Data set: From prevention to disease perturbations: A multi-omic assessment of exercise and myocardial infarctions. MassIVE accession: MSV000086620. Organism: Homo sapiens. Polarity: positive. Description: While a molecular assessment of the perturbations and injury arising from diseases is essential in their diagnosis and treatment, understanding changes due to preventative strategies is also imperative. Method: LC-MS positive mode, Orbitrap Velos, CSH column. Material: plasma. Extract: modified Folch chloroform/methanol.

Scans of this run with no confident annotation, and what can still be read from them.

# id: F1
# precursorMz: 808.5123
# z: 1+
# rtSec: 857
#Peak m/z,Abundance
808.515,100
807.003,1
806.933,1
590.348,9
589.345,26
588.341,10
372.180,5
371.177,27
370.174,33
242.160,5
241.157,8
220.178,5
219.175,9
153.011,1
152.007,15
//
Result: Ion formula probably C48H69N3NaO6+. What was isolated is the M+2 isotope of that ion.

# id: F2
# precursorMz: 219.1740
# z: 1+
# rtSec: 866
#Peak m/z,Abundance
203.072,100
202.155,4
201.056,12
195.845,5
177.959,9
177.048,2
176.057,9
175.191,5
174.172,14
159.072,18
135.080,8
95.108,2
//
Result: Ion formula probably C15H23O+. A better scan would help confirm this. Some main peaks are unassigned, so the spectrum may be mixed.

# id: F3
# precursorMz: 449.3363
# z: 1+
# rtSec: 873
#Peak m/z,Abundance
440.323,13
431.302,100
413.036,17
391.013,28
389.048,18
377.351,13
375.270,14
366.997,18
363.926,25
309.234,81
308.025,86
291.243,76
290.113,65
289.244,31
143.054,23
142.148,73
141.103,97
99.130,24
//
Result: Ion formula probably C26H45N2O4+. Some main peaks are unassigned, so the spectrum may be mixed.

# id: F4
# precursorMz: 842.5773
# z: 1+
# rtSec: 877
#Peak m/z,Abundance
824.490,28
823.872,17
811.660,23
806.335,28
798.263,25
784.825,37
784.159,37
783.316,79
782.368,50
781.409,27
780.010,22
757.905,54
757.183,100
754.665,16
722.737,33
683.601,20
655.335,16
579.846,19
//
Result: Ion formula probably C50H76N5O6+. This ion alone may not settle the call.

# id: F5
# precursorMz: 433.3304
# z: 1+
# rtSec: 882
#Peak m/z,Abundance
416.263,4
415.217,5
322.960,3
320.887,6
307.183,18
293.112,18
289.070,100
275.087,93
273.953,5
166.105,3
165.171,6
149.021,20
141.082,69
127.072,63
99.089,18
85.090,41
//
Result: Ion formula probably C27H45O4+. A better scan would help confirm this. Some main peaks are unassigned, so the spectrum may be mixed.

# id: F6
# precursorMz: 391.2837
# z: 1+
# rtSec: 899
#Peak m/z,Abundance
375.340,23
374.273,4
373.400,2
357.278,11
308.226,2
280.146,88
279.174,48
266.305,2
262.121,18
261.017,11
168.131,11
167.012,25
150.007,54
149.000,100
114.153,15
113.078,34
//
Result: Ion formula C24H39O4+; adduct and structure open. A better scan would help confirm this. Some main peaks are unassigned, so the spectrum may be mixed.

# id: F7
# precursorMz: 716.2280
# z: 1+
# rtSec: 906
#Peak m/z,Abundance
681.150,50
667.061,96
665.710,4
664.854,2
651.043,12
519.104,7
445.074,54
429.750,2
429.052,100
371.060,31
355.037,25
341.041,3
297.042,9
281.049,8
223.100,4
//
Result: Reads as siloxane background ion. A better scan would help confirm this.

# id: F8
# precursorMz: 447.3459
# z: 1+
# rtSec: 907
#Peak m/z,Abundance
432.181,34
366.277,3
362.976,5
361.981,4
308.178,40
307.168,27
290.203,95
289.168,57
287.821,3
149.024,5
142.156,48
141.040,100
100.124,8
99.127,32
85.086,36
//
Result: Ion formula probably C28H47O4+. A better scan would help confirm this. Some main peaks are unassigned, so the spectrum may be mixed.

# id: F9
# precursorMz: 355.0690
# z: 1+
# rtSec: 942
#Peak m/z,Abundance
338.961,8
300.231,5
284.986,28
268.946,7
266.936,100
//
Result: Reads as inorganic or metal-containing ion.

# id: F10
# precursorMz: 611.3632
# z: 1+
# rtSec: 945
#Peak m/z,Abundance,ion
555.302,20,C36H44O3P+ loss of C4H8
499.239,100,C32H36O3P+
443.177,14,C28H28O3P+
//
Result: Ion formula probably C40H52O3P+. Class: Benzene and substituted derivatives.
Ranked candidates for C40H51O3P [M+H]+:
- CC(C)(C)c1ccc(OP(Oc2ccc(-c3ccccc3)cc2)Oc2ccc(C(C)(C)C)cc2C(C)(C)C)c(C(C)(C)C)c1 (in silico) (10%)
- not listed (90%)

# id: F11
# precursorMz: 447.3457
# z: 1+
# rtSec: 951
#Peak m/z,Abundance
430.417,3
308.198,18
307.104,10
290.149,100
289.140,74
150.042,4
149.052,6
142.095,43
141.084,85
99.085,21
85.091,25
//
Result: Ion formula probably C28H47O4+. A better scan would help confirm this. Some main peaks are unassigned, so the spectrum may be mixed.

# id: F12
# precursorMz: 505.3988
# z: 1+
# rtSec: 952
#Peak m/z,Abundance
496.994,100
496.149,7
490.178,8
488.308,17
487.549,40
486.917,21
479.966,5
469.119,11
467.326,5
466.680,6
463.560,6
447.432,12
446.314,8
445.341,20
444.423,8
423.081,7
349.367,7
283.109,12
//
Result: Reads as siloxane background ion. A better scan would help confirm this.

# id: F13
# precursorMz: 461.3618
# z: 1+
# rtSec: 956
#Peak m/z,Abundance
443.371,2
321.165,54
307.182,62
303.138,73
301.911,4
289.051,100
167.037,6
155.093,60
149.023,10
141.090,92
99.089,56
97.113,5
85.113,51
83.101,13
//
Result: Ion formula C29H49O4+; adduct and structure open. A better scan would help confirm this. Some main peaks are unassigned, so the spectrum may be mixed.

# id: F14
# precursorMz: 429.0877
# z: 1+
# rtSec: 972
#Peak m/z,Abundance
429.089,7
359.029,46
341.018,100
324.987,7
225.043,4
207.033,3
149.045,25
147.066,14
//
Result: Reads as siloxane background ion.

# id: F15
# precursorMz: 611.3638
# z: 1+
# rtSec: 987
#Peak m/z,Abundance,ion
555.302,23,C36H44O3P+ loss of C4H8
499.239,100,C32H36O3P+
443.177,13,C28H28O3P+
//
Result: Ion formula probably C40H52O3P+. Class: Benzene and substituted derivatives.
Ranked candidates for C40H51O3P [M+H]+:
- CC(C)(C)c1ccc(OP(Oc2ccc(-c3ccccc3)cc2)Oc2ccc(C(C)(C)C)cc2C(C)(C)C)c(C(C)(C)C)c1 (in silico) (10%)
- not listed (90%)

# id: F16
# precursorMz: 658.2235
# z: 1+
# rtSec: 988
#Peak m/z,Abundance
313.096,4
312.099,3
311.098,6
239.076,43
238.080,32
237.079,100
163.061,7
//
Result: Formula candidates: C34H37NNaO11+ (score 0.08, explains 100%).

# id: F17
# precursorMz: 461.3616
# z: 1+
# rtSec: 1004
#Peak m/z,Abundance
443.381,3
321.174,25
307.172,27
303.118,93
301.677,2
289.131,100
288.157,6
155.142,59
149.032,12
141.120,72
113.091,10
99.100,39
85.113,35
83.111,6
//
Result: Ion formula C29H49O4+; adduct and structure open. A better scan would help confirm this. Some main peaks are unassigned, so the spectrum may be mixed.

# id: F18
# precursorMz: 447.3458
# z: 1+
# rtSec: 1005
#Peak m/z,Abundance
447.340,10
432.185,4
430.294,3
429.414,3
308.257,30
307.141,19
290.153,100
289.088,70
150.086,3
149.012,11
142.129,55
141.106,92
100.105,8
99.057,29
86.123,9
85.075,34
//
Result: Ion formula probably C28H47O4+. A better scan would help confirm this. Some main peaks are unassigned, so the spectrum may be mixed.

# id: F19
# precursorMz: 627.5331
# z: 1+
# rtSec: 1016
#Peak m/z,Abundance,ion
627.534,39,C41H71O4+ (precursor)
395.315,11,C24H43O4+
341.305,100,C21H41O3+
203.179,20,C15H23+
147.117,8,C11H15+
133.101,19,C10H13+
131.085,8,C10H11+
123.117,10,C9H15+
121.101,9,C9H13+
119.085,23,C9H11+
117.070,7,C9H9+
109.101,18,C8H13+
107.085,7,C8H11+
105.070,17,C8H9+
97.101,9,C7H13+
95.085,28,C7H11+
93.070,12,C7H9+
91.054,20,C7H7+
//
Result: Ion formula probably C41H71O4+.

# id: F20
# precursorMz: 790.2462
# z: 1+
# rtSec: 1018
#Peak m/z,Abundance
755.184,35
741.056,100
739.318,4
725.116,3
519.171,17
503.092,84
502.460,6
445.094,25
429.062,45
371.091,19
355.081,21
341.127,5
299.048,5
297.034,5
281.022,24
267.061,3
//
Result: Reads as siloxane background ion. A better scan would help confirm this.

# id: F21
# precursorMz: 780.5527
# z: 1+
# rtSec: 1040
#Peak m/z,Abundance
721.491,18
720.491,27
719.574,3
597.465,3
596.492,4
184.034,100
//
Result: Ion formula C44H79NO8P+; adduct and structure open. A better scan would help confirm this.

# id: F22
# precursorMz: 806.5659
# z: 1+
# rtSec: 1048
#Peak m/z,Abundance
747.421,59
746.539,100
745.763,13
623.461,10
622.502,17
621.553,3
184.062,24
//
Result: Ion formula probably C46H81NO8P+. A better scan would help confirm this. Some main peaks are unassigned, so the spectrum may be mixed.

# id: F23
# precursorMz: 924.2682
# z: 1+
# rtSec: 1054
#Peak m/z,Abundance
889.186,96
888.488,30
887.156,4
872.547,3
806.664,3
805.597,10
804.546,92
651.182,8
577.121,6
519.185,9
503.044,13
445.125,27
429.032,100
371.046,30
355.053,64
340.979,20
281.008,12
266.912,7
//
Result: Reads as siloxane background ion. A better scan would help confirm this.

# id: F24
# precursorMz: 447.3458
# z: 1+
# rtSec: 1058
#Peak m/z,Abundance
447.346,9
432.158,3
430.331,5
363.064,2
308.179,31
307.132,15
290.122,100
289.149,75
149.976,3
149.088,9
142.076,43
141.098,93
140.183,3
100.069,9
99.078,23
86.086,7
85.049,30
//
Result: Ion formula probably C28H47O4+. A better scan would help confirm this. Some main peaks are unassigned, so the spectrum may be mixed.

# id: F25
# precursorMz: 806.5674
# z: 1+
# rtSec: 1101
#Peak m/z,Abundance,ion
770.545,3,
747.454,13,
746.471,23,
745.576,3,
623.490,3,
622.484,4,C40H64NO4+
550.243,4,
478.309,3,
184.028,100,C8H9O3P+•
//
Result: Ion formula probably C46H81NO8P+. A better scan would help confirm this.
